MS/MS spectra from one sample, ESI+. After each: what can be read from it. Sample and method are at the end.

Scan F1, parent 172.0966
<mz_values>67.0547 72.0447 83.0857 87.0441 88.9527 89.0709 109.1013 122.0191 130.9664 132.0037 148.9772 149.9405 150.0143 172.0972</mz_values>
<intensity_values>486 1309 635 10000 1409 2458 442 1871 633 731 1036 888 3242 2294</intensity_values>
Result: Tentative composition C8H14NO3+. Estimated probability 0.72. Elutes at 386 s.
Assigned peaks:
- 172.0972: C8H14NO3+ precursor
- 87.0441: C4H7O2+ (loss of C4H7NO)
- 83.0857: C6H11+ (loss of C2H3NO3)
- 72.0447: C3H6NO+
- 67.0547: C5H7+

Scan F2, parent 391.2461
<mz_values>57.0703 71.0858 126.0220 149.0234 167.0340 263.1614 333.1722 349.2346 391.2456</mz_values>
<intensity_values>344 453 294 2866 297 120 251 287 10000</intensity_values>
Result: Low-mass fragments fit 71.0858 C5H11+, 57.0703 C4H9+. No formula scored well. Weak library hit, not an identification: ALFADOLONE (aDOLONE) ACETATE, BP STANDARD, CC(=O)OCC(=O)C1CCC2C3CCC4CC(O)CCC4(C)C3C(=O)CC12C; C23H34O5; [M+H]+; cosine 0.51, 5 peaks. Elutes at 398 s.

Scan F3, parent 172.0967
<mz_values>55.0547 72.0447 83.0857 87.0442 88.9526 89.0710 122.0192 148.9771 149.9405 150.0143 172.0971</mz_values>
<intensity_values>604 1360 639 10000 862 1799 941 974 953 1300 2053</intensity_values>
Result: Tentative composition C8H14NO3+. Estimated probability 0.72. Elutes at 412 s.
Assigned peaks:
- 172.0971: C8H14NO3+ precursor
- 87.0442: C4H7O2+ (loss of C4H7NO)
- 83.0857: C6H11+ (loss of C2H3NO3)
- 72.0447: C3H6NO+
- 55.0547: C4H7+

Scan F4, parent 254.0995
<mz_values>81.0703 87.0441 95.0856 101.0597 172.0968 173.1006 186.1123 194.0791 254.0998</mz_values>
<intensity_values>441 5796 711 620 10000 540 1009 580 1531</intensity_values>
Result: [M+Na]+ of C10H17NO5; best candidate, uncertain: 2-[acetyl(2-acetyloxyethyl)amino]ethyl acetate, CC(=O)OCCN(CCOC(C)=O)C(C)=O. Likely class: Carboxylic acids and derivatives. Estimated probability 0.64. Elutes at 401 s.
Assigned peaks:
- 254.0998: C10H17NNaO5+ precursor
- 194.0791: C8H13NNaO3+ (loss of C2H4O2)
- 186.1123: C9H16NO3+ (loss of CHNaO2)
- 172.0968: C8H14NO3+ (loss of C2H3NaO2)
- 101.0597: C5H9O2+
- 95.0856: C7H11+
- 87.0441: C4H7O2+
- 81.0703: C6H9+
Ranked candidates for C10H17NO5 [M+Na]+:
- 2-[acetyl(2-acetyloxyethyl)amino]ethyl acetate, CC(=O)OCCN(CCOC(C)=O)C(C)=O (64%)
- other (36%)

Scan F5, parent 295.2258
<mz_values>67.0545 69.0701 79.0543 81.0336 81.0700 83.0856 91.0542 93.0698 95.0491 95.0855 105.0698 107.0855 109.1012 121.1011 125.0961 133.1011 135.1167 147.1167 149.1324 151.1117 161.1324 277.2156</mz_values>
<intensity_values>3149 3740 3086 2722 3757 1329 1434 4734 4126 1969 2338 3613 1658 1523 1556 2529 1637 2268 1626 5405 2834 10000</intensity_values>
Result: Ion C18H31O3+, likely [M+H]+ of C18H30O3; structure open. Estimated probability 0.99. Elutes at 396 s.
Assigned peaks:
- 277.2156: C18H29O2+ (loss of H2O)
- 161.1324: C12H17+
- 151.1117: C10H15O+
- 149.1324: C11H17+
- 147.1167: C11H15+
- 135.1167: C10H15+
- 133.1011: C10H13+
- 125.0961: C8H13O+
- 121.1011: C9H13+
- 109.1012: C8H13+
- 107.0855: C8H11+
- 105.0698: C8H9+
- 95.0855: C7H11+
- 95.0491: C6H7O+
- 93.0698: C7H9+
- 91.0542: C7H7+
- 83.0856: C6H11+
- 81.0700: C6H9+
- 81.0336: C5H5O+
- 79.0543: C6H7+
- 69.0701: C5H9+
- 67.0545: C5H7+

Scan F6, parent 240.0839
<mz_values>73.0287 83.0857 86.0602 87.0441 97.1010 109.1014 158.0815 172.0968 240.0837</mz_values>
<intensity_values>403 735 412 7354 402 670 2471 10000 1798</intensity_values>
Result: Tentative composition C9H15NNaO5+. Another ion of the same compound would help confirm this. Estimated probability 0.68. Elutes at 400 s.
Assigned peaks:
- 240.0837: C9H15NNaO5+ precursor
- 172.0968: C8H14NO3+ (loss of CHNaO2)
- 158.0815: C7H12NO3+ (loss of C2H3NaO2)
- 109.1014: C8H13+
- 97.1010: C7H13+
- 87.0441: C4H7O2+
- 86.0602: C4H8NO+
- 83.0857: C6H11+
- 73.0287: C3H5O2+

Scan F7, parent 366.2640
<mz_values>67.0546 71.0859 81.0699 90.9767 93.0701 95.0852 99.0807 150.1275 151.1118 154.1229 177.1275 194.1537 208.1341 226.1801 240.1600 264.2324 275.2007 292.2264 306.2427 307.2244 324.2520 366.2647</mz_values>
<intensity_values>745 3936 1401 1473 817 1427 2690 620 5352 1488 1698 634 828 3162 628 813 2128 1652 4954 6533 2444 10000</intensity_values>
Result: Composition C21H36NO4+; not identified further. Estimated probability 0.99. Elutes at 413 s.
Assigned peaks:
- 366.2647: C21H36NO4+ precursor
- 324.2520: C19H34NO3+ (loss of C2H2O)
- 306.2427: C19H32NO2+ (loss of C2H4O2)
- 292.2264: C18H30NO2+ (loss of C3H6O2)
- 275.2007: C18H27O2+ (loss of C3H9NO2)
- 264.2324: C17H30NO+
- 240.1600: C13H22NO3+
- 226.1801: C13H24NO2+
- 208.1341: C12H18NO2+
- 194.1537: C12H20NO+
- 177.1275: C12H17O+
- 154.1229: C9H16NO+
- 151.1118: C10H15O+
- 150.1275: C10H16N+
- 99.0807: C6H11O+
- 95.0852: C7H11+
- 93.0701: C7H9+
- 81.0699: C6H9+
- 71.0859: C5H11+
- 67.0546: C5H7+

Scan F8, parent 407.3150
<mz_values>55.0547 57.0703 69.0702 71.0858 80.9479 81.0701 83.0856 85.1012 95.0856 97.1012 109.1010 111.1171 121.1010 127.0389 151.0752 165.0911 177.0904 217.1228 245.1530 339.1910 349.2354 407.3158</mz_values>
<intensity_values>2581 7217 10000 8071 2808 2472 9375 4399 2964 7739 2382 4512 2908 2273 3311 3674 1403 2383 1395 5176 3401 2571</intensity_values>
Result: Tentative composition C25H43O4+. Estimated probability 0.69. Elutes at 395 s.
Assigned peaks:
- 407.3158: C25H43O4+ precursor
- 349.2354: C21H33O4+ (loss of C4H10)
- 217.1228: C14H17O2+
- 177.0904: C11H13O2+
- 165.0911: C10H13O2+
- 151.0752: C9H11O2+
- 127.0389: C6H7O3+
- 121.1010: C9H13+
- 111.1171: C8H15+
- 109.1010: C8H13+
- 97.1012: C7H13+
- 95.0856: C7H11+
- 85.1012: C6H13+
- 83.0856: C6H11+
- 81.0701: C6H9+
- 71.0858: C5H11+
- 69.0702: C5H9+
- 57.0703: C4H9+
- 55.0547: C4H7+

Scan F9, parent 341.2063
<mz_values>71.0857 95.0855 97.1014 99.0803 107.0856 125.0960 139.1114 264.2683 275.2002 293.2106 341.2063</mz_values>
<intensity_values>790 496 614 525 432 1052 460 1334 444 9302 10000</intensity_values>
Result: Tentative composition C17H29N2O5+. The call may need more than this one scan. Elutes at 405 s.

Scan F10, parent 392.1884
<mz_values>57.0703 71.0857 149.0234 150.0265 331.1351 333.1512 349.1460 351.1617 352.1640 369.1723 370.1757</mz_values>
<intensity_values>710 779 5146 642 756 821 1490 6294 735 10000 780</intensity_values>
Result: Low-mass fragments fit 71.0857 C5H11+, 57.0703 C4H9+. No formula scored well. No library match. Elutes at 407 s.

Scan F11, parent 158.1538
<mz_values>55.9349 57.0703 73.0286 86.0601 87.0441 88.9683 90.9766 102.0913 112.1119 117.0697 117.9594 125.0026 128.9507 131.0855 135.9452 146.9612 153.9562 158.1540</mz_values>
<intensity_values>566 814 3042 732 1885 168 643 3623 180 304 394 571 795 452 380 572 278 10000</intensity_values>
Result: Ion C9H20NO+, likely [M+H]+ of C9H19NO; structure open. Elutes at 395 s.

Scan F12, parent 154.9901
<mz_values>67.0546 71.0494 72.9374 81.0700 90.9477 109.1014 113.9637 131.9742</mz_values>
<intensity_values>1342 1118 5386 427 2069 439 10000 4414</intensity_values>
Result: Reads as inorganic or metal-containing ion. Estimated probability 0.80. Elutes at 385 s.

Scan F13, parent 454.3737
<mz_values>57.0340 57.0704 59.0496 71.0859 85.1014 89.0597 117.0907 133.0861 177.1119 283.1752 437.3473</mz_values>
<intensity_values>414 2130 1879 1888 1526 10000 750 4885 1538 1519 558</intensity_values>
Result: Tentatively CCCCCCCCCCCOCCOCCOCCOCCOCCOCCO or a related isomer (C23H48O7, [M+NH4]+). Estimated probability 0.66. Elutes at 400 s.
Assigned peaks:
- 437.3473: C23H49O7+ (loss of NH3)
- 283.1752: C12H27O7+
- 177.1119: C8H17O4+
- 133.0861: C6H13O3+
- 117.0907: C6H13O2+
- 89.0597: C4H9O2+
- 85.1014: C6H13+
- 71.0859: C5H11+
- 59.0496: C3H7O+
- 57.0704: C4H9+
- 57.0340: C3H5O+
Ranked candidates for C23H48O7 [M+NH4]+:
- CCCCCCCCCCCOCCOCCOCCOCCOCCOCCO (66%)
- other (34%)

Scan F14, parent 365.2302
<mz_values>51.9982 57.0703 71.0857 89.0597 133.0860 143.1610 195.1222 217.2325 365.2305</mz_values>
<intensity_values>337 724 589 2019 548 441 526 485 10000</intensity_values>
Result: Tentative composition C19H34NaO5+. The call may need more than this one scan. Estimated probability 0.52. Elutes at 399 s.
Assigned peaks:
- 365.2305: C19H34NaO5+ precursor
- 195.1222: C8H19O5+
- 71.0857: C5H11+
- 57.0703: C4H9+

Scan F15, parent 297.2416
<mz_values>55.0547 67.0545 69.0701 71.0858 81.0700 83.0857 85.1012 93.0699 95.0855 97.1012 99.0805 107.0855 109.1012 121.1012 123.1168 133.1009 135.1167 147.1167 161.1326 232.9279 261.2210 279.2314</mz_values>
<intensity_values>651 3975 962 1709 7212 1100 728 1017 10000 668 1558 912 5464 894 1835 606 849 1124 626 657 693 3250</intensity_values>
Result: Tentatively the lipid FA 18:1;O2 (C18H34O4, [M+H-H2O]+). Estimated probability 0.54. Elutes at 402 s.
Assigned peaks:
- 279.2314: C18H31O2+ (loss of H2O)
- 261.2210: C18H29O+ (loss of 2 H2O)
- 161.1326: C12H17+
- 147.1167: C11H15+
- 135.1167: C10H15+
- 133.1009: C10H13+
- 123.1168: C9H15+
- 121.1012: C9H13+
- 109.1012: C8H13+
- 107.0855: C8H11+
- 99.0805: C6H11O+
- 97.1012: C7H13+
- 95.0855: C7H11+
- 93.0699: C7H9+
- 85.1012: C6H13+
- 83.0857: C6H11+
- 81.0700: C6H9+
- 71.0858: C5H11+
- 69.0701: C5H9+
- 67.0545: C5H7+
- 55.0547: C4H7+

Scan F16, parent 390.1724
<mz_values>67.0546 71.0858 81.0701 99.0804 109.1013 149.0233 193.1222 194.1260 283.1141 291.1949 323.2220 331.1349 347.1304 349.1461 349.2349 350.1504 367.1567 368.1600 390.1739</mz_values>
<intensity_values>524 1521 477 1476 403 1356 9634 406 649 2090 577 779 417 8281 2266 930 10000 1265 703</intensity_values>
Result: Low-mass fragments fit 71.0858 C5H11+, 67.0546 C5H7+. No formula scored well. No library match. Elutes at 392 s.

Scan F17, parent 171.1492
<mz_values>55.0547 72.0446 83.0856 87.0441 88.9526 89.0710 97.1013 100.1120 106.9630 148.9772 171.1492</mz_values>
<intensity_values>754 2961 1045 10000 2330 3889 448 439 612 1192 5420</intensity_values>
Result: Ion C9H19N2O+, likely [M+H]+ of C9H18N2O; structure open. Much of the strong signal is not assigned to this ion. Elutes at 413 s.

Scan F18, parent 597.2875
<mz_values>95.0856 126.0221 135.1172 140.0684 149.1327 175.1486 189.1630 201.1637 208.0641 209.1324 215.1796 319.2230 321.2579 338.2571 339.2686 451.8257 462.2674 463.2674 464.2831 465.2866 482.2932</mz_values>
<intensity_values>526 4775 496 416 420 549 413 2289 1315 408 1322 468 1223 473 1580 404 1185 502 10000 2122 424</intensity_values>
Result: [M+NH4]+ of C26H45NO9S2; probably Taurochenodeoxycholic acid 3-sulfate, CC(CCC(=O)NCCS(=O)(=O)O)C1CCC2C3C(O)CC4CC(OS(=O)(=O)O)CCC4(C)C3CCC12C or a near isomer. Estimated probability 0.87. Elutes at 411 s.
Assigned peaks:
- 464.2831: C22H42NO9+
- 462.2674: C22H40NO9+
- 339.2686: C24H35O+
- 215.1796: C16H23+
- 208.0641: C7H14NO4S+
- 201.1637: C15H21+
- 189.1630: C14H21+
- 175.1486: C13H19+
- 149.1327: C11H17+
- 135.1172: C10H15+
- 126.0221: C2H8NO3S+
- 95.0856: C7H11+
Ranked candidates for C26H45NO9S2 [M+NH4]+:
- Taurochenodeoxycholic acid 3-sulfate, CC(CCC(=O)NCCS(=O)(=O)O)C1CCC2C3C(O)CC4CC(OS(=O)(=O)O)CCC4(C)C3CCC12C (18%)
- Taurochenodeoxycholic acid 7-sulfate, CC(CCC(=O)NCCS(=O)(=O)O)C1CCC2C3C(OS(=O)(=O)O)CC4CC(O)CCC4(C)C3CCC12C (12%)
- taurodeoxycholic acid 3-sulfate, CC(CCC(=O)NCCS(=O)(=O)O)C1CCC2C3CCC4CC(OS(=O)(=O)O)CCC4(C)C3CC(O)C12C (9%)
- other (61%)

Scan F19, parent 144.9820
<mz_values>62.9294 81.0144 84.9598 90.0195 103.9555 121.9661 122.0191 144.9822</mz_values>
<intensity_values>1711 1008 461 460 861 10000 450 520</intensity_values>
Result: Reads as inorganic or metal-containing ion. This scan alone may not settle the call. Estimated probability 0.77. Elutes at 399 s.

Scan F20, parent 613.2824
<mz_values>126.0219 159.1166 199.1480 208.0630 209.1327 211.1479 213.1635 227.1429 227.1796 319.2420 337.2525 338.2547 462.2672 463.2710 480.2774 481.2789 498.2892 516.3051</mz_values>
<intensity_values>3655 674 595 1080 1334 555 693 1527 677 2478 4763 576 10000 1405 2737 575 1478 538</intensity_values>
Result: Tentatively 3-Sulfocholyltaurine, CC(CCC(=O)NCCS(=O)(=O)O)C1CCC2C3C(O)CC4CC(OS(=O)(=O)O)CCC4(C)C3CC(O)C12C or a related isomer (C26H45NO10S2, [M+NH4]+). Likely class: Steroids and steroid derivatives. Estimated probability 0.52. Elutes at 385 s.
Assigned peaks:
- 498.2892: C23H48NO6S2+
- 462.2672: C22H40NO9+
- 227.1796: C17H23+
- 227.1429: C16H19O+
- 213.1635: C16H21+
- 211.1479: C16H19+
- 199.1480: C15H19+
- 159.1166: C12H15+
- 126.0219: C2H8NO3S+
Ranked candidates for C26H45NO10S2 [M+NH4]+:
- 3-Sulfocholyltaurine, CC(CCC(=O)NCCS(=O)(=O)O)C1CCC2C3C(O)CC4CC(OS(=O)(=O)O)CCC4(C)C3CC(O)C12C (28%)
- CC(CCC(=O)NCCS(=O)(=O)O)C1CCC2C3C(OS(=O)(=O)O)CC4CC(O)CCC4(C)C3CC(O)C12C (14%)
- CC(CCC(=O)NCCS(=O)(=O)O)C1CCC2C3C(O)CC4CC(O)CCC4(C)C3CC(OS(=O)(=O)O)C12C (in silico) (3%)
- other (55%)

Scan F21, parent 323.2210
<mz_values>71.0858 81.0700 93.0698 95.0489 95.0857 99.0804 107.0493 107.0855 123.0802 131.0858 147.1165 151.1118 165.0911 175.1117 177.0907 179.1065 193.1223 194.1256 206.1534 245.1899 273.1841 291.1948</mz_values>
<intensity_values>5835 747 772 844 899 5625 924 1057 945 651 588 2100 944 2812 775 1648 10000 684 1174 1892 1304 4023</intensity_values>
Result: Tentatively the lipid FA 18:4;O2 methyl ester (C19H30O4, [M+H]+). Estimated probability 0.52. Elutes at 390 s.
Assigned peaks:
- 291.1948: C18H27O3+ (loss of CH4O)
- 273.1841: C18H25O2+ (loss of CH6O2)
- 245.1899: C17H25O+ (loss of C2H6O3)
- 193.1223: C12H17O2+
- 179.1065: C11H15O2+
- 177.0907: C11H13O2+
- 175.1117: C12H15O+
- 165.0911: C10H13O2+
- 151.1118: C10H15O+
- 147.1165: C11H15+
- 131.0858: C10H11+
- 123.0802: C8H11O+
- 107.0855: C8H11+
- 107.0493: C7H7O+
- 99.0804: C6H11O+
- 95.0857: C7H11+
- 95.0489: C6H7O+
- 93.0698: C7H9+
- 81.0700: C6H9+
- 71.0858: C5H11+

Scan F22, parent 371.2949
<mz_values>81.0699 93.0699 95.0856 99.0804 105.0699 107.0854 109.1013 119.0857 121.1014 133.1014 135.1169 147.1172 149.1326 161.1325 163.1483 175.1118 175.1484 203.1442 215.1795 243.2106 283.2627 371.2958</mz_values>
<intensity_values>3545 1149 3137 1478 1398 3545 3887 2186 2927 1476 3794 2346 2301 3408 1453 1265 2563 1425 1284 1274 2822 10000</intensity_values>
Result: [M+H-2H2O]+ of C25H42O4; probably Methyl Deoxycholate, COC(=O)CCC(C)C1CCC2C3CCC4CC(O)CCC4(C)C3CC(O)C12C or a near isomer. Estimated probability 0.71. Elutes at 402 s.
Assigned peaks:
- 371.2958: C25H39O2+ precursor
- 283.2627: C18H35O2+ (loss of C7H4)
- 243.2106: C18H27+
- 215.1795: C16H23+
- 203.1442: C14H19O+
- 175.1484: C13H19+
- 175.1118: C12H15O+
- 163.1483: C12H19+
- 161.1325: C12H17+
- 149.1326: C11H17+
- 147.1172: C11H15+
- 135.1169: C10H15+
- 133.1014: C10H13+
- 121.1014: C9H13+
- 119.0857: C9H11+
- 109.1013: C8H13+
- 107.0854: C8H11+
- 105.0699: C8H9+
- 99.0804: C6H11O+
- 95.0856: C7H11+
- 93.0699: C7H9+
- 81.0699: C6H9+
Ranked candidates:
- Methyl Deoxycholate, COC(=O)CCC(C)C1CCC2C3CCC4CC(O)CCC4(C)C3CC(O)C12C as [M+H-2H2O]+ (18%)
- CC(CC(C)C1CCC2C3C(O)CC4CC(O)CCC4(C)C3CCC12C)C(=O)O as [M+H-2H2O]+ (7%)
- COC(=O)CCC(C)C1CCC2C3CCC4CC(O)CCC4(C)C3C(O)CC12C as [M+H-2H2O]+ (7%)
- CC(CCC(=O)O)C1CCC2C3C(O)C(C)C4CC(O)CCC4(C)C3CCC12C as [M+H-2H2O]+ (4%)
- COC(=O)CCC(C)C1CCC2C3CCC4C=CCCC4(C)C3CC(O)C12C as [M+H-H2O]+ (4%)
- other (60%)

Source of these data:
Source: Mus musculus
Mass spectrometer: Q Exactive
Study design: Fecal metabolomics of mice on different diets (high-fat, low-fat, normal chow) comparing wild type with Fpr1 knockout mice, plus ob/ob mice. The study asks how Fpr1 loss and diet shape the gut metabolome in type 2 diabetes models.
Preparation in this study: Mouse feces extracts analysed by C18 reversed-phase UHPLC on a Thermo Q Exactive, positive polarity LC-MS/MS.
Sample metadata: medium: high-fat diet; material: feces
Dataset: SEED - Fpr1
